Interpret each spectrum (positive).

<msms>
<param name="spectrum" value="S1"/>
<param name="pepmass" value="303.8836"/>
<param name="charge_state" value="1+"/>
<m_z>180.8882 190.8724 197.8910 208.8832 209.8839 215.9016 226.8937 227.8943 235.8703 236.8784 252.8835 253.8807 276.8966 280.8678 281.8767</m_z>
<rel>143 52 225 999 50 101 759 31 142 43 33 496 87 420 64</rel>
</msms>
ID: Reads as inorganic or metal-containing ion. Eluted at 9.4 min.

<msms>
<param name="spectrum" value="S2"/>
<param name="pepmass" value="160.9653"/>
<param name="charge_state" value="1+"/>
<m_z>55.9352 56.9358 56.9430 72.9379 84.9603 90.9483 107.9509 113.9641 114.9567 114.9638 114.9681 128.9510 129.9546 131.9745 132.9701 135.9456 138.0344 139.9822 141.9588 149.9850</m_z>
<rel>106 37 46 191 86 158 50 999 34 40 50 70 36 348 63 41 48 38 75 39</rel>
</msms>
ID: Reads as inorganic or metal-containing ion. Eluted at 9.4 min.

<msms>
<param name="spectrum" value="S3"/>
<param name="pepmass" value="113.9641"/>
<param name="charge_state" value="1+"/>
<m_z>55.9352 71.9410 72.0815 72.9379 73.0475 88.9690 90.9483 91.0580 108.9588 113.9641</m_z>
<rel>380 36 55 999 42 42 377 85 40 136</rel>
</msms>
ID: Probably not a sample metabolite as such: iron adduct ion, FeC2H4NO+. Eluted at 9.5 min.

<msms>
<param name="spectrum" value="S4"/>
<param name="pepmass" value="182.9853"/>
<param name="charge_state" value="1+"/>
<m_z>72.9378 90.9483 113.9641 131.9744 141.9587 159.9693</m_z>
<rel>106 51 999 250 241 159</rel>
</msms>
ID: Reads as inorganic or metal-containing ion. Eluted at 9.4 min.

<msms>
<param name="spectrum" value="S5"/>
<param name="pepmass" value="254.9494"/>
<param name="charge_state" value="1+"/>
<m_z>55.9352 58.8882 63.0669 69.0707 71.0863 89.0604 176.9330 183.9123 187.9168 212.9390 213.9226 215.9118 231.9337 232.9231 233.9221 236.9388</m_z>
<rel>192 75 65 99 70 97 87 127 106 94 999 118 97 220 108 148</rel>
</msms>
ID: Reads as inorganic or metal-containing ion. Eluted at 9.5 min.

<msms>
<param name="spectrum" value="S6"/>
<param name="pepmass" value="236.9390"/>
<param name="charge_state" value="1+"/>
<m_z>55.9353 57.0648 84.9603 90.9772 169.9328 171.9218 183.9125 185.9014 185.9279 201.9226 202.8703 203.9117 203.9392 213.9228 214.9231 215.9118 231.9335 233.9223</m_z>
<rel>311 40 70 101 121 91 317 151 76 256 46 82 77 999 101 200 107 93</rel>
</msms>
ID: Reads as inorganic or metal-containing ion. Eluted at 9.6 min.

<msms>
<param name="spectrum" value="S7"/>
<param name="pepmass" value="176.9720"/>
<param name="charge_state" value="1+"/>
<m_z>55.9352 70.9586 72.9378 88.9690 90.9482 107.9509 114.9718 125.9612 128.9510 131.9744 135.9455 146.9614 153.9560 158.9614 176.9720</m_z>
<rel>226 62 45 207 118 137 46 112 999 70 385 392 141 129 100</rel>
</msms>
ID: Reads as inorganic or metal-containing ion. Eluted at 9.7 min.

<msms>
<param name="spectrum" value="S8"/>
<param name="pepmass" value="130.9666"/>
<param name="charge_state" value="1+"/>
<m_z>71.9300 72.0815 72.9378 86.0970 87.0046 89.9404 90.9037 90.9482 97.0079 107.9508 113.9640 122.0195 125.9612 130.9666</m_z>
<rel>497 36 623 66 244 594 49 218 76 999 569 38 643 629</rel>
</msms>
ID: Probably not a sample metabolite as such: iron adduct ion, FeC2H5NO2+. Eluted at 9.6 min.

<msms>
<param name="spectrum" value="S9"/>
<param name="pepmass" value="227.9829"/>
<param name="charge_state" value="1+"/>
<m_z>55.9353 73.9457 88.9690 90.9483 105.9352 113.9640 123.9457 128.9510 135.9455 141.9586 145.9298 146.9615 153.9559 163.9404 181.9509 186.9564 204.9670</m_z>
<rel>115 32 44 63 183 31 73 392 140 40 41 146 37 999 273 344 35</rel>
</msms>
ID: Reads as inorganic or metal-containing ion. Eluted at 9.6 min.

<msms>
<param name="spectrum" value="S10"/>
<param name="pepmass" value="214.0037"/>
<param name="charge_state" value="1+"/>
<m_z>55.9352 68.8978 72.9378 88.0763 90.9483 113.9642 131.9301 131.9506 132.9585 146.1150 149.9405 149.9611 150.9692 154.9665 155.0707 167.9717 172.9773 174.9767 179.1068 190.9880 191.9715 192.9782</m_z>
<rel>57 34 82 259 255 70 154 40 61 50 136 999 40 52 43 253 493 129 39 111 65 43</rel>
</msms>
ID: Reads as inorganic or metal-containing ion. Eluted at 9.5 min.

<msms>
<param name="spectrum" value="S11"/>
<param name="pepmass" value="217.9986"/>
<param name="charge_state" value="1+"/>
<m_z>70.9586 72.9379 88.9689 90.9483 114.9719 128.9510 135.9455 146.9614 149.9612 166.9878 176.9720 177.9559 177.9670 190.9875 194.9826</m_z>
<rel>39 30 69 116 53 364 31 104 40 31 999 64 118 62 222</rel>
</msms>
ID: Reads as inorganic or metal-containing ion. Eluted at 9.4 min.

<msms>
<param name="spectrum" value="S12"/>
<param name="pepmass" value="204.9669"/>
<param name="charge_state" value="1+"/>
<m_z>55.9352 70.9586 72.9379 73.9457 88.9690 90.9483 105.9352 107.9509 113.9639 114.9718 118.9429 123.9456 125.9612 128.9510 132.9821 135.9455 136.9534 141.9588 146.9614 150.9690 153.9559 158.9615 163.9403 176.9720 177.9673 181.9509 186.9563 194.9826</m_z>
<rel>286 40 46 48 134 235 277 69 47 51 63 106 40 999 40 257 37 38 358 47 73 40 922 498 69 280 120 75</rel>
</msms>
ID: Reads as inorganic or metal-containing ion. Eluted at 9.3 min.

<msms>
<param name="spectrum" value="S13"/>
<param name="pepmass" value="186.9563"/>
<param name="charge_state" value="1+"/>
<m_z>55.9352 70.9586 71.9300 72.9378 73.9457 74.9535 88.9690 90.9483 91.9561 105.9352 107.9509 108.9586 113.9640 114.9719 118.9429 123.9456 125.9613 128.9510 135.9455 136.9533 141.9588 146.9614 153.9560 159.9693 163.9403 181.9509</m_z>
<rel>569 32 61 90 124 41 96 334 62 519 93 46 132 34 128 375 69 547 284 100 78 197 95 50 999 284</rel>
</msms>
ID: Reads as inorganic or metal-containing ion. Eluted at 9.5 min.

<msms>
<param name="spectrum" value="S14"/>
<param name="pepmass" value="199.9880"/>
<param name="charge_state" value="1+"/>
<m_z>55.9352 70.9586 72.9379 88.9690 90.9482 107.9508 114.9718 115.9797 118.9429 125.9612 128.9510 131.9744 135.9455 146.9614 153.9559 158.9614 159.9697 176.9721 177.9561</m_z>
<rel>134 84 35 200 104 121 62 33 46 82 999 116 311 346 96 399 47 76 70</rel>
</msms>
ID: Reads as inorganic or metal-containing ion. Eluted at 9.5 min.

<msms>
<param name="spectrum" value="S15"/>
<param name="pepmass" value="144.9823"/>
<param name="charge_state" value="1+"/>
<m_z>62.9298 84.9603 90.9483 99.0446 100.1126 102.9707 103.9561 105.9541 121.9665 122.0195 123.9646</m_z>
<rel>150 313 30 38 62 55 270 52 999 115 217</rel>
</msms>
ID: Reads as inorganic or metal-containing ion. Eluted at 9.5 min.

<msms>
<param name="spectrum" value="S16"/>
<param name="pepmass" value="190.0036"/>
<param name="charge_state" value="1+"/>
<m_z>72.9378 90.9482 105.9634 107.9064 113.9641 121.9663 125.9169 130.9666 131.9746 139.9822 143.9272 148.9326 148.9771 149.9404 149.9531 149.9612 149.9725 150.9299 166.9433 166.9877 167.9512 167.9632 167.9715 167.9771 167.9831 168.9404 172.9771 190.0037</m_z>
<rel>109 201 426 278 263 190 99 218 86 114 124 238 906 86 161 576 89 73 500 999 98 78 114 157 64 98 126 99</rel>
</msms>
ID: Reads as inorganic or metal-containing ion. Eluted at 9.6 min.

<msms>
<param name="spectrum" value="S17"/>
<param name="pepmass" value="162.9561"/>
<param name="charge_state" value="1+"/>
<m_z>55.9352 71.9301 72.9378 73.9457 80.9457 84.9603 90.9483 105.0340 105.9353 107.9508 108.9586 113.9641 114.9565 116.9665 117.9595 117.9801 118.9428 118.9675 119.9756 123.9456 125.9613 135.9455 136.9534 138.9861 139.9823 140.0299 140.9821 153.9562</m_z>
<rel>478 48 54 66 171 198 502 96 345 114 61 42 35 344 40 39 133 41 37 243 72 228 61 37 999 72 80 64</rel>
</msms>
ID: Reads as inorganic or metal-containing ion. Eluted at 9.3 min.

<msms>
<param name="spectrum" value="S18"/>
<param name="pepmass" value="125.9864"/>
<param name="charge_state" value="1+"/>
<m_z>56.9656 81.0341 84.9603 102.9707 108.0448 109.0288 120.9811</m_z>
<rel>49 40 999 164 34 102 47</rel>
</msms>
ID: Probably not a sample metabolite as such: calcium adduct ion, CaC3H4NO2+. Eluted at 9.6 min.

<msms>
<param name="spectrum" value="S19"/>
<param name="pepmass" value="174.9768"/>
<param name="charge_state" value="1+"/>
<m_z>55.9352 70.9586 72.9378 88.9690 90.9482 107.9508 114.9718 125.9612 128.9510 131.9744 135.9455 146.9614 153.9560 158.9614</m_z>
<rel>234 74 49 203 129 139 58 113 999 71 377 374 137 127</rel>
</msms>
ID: Reads as inorganic or metal-containing ion. Eluted at 9.4 min.

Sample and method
Sample origin: Homo sapiens
Instrument: Q Exactive
Study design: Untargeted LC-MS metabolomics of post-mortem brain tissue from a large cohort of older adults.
Material: brain tissue
Dataset: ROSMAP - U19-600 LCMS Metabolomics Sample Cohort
